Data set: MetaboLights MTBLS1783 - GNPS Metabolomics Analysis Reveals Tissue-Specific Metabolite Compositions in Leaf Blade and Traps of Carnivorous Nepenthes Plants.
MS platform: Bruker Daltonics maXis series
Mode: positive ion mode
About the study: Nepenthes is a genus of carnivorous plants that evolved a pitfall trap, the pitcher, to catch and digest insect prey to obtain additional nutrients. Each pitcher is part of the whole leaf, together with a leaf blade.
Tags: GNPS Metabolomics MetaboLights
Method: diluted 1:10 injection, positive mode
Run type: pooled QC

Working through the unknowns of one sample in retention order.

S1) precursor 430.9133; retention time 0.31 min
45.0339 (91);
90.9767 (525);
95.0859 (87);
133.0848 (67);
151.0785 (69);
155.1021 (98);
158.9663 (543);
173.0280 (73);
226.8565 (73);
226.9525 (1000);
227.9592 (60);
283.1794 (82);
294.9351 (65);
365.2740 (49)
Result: Reads as inorganic or metal-containing ion.

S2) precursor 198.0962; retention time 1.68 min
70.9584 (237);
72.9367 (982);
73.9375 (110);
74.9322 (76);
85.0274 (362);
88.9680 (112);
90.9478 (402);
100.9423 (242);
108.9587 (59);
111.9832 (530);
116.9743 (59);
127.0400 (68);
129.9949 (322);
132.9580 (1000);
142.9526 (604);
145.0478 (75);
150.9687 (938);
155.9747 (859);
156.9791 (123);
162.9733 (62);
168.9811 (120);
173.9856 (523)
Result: Reads as inorganic or metal-containing ion.

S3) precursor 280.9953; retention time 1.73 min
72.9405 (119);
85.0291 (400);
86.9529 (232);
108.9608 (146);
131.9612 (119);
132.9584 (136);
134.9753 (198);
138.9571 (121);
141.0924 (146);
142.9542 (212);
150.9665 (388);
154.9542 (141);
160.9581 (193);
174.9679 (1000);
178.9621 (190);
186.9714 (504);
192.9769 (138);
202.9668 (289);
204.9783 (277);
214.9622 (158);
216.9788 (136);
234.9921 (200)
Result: Reads as inorganic or metal-containing ion.
